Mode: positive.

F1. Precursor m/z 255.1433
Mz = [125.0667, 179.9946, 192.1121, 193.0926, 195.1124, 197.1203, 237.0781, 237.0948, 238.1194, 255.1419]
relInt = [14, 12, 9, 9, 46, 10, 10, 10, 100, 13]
Not annotated. RT 49 s.

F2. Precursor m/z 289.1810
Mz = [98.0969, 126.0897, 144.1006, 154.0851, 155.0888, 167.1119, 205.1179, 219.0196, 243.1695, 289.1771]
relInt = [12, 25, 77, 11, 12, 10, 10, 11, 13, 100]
Small ions: 98.0969 C6H12N+. RT 70 s.

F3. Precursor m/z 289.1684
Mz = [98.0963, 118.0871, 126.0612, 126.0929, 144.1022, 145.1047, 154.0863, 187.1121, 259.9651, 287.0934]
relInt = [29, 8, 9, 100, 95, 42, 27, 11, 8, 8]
Small ions: 154.0863 C8H12NO2+, 144.1022 C7H14NO2+, 98.0963 C6H12N+. RT 71 s.

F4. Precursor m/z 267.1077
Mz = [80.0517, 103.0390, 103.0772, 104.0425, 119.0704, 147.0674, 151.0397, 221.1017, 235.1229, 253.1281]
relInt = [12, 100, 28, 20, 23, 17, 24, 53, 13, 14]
Ion formula probably C10H19O8+. Confidence 0.84. RT 100 s.
Ranked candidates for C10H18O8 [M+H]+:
COC(=O)OCCOCCOCCOC(=O)OC (7%)
O=C(COCCOCC(=O)OCCO)OCCO (6%)
not listed (87%)
Peaks:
221.1017 C9H17O6+
151.0397 C8H7O3+
119.0704 C5H11O3+
103.0390 C4H7O3+

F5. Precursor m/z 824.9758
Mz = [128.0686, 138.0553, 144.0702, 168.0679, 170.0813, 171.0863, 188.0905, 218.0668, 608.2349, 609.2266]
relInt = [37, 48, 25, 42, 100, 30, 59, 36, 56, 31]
Small ions: 170.0813 C8H12NO3+, 138.0553 C7H8NO2+. RT 133 s.

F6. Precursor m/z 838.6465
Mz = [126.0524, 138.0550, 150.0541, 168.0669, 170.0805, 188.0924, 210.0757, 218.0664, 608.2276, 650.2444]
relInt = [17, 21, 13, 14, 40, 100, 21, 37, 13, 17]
Small ions: 138.0550 C7H8NO2+. RT 145 s.

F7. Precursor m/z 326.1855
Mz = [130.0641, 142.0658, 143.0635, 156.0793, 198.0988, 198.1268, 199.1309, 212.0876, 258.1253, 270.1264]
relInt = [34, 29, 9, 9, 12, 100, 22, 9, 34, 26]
Ion formula probably C19H24N3O2+. RT 240 s.

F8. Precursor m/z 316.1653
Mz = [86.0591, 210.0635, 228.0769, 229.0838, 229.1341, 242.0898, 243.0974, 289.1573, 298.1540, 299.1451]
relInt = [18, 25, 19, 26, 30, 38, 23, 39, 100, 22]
Ion formula probably C17H22N3O3+. RT 240 s.

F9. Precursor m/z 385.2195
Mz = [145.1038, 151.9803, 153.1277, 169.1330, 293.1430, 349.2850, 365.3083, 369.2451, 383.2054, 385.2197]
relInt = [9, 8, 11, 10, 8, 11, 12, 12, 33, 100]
Small ions: 153.1277 C10H17O+. RT 269 s.

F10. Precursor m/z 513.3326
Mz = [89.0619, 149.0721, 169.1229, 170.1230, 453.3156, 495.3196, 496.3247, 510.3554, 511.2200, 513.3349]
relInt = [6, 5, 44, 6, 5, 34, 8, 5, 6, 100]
Ion formula probably C30H45N2O5+. RT 276 s.

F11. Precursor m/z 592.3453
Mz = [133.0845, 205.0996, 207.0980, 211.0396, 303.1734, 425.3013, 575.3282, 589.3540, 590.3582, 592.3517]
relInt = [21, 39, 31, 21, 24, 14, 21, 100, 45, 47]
Unknown. RT 286 s.

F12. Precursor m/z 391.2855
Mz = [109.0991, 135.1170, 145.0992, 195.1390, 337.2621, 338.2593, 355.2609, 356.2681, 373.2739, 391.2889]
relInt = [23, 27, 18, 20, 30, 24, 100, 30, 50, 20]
The ion is C24H39O4+. RT 348 s.

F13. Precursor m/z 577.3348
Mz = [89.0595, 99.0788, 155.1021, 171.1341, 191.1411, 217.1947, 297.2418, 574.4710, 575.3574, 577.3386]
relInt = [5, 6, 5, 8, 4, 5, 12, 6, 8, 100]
Small ions: 89.0595 C4H9O2+. Often a marker: 89.0595 (polyethylene glycol unit); isomers are possible. RT 354 s.

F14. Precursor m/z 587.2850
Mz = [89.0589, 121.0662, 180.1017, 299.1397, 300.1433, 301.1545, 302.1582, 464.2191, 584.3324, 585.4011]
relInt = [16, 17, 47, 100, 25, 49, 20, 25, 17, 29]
Ion formula probably C33H39N4O6+. A better scan would help confirm this. Confidence 0.64. RT 364 s.
Peaks:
464.2191 C26H30N3O5+
301.1545 C17H21N2O3+
299.1397 C17H19N2O3+
180.1017 C10H14NO2+

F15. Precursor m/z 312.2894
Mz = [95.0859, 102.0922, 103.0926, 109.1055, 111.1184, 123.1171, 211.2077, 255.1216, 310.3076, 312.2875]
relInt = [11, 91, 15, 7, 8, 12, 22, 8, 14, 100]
Small ions: 123.1171 C9H15+, 95.0859 C7H11+. RT 432 s.

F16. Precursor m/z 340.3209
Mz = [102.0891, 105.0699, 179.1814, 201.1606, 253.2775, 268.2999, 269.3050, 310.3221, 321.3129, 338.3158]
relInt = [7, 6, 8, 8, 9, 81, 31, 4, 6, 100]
Ion formula probably C21H42NO2+. RT 435 s.

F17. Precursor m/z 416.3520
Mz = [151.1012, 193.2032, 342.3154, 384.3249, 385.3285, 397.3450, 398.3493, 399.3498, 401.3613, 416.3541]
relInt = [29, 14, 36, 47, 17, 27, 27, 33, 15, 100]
The ion is C27H46NO2+. RT 483 s.

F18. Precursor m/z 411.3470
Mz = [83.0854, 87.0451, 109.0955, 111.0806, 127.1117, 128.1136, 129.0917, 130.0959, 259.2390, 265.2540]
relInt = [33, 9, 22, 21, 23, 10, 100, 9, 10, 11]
Ion C25H47O4+, likely [M+H]+ of C25H46O4; structure open. Confidence 0.78. RT 501 s.
Peaks:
129.0917 C7H13O2+
127.1117 C8H15O+
111.0806 C7H11O+
87.0451 C4H7O2+
83.0854 C6H11+

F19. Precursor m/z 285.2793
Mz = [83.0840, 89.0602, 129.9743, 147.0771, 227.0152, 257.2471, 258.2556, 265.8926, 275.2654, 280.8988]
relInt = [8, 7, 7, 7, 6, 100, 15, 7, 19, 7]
Ion formula probably C18H37O2+. May be an in-source fragment. Confidence 0.88. RT 524 s.
Peaks:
257.2471 C16H33O2+

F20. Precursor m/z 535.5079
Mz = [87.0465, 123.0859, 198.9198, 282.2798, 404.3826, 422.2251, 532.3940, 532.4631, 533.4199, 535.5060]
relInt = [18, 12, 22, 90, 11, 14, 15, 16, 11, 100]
No confident match or formula. RT 529 s.

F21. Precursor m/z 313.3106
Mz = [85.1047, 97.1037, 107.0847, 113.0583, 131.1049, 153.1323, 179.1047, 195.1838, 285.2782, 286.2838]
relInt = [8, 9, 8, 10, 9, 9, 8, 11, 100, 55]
No annotation. RT 555 s.

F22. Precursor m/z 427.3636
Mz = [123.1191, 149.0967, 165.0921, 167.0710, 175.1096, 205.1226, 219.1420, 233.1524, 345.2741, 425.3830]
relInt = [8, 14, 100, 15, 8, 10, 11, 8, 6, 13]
Small ions: 167.0710 C9H11O3+, 149.0967 C10H13O+. RT 559 s.

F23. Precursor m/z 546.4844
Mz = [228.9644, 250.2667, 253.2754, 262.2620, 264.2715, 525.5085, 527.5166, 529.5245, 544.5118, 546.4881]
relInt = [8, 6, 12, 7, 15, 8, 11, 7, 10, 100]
Ion formula probably C33H65NNaO3+. This ion alone may not settle the call. RT 570 s.

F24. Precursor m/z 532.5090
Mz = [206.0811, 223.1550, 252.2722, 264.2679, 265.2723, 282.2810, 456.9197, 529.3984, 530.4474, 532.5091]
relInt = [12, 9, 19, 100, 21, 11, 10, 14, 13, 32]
Ion formula probably C35H66NO2+. RT 601 s.

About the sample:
Sample origin: Homo sapiens
Instrument: maXis
Study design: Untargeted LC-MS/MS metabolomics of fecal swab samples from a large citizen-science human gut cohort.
Clinical group: unhealthy (not otherwise specified)
Material: feces
Extract: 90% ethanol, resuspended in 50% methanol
Project: AmericanGut3K dataset
MassIVE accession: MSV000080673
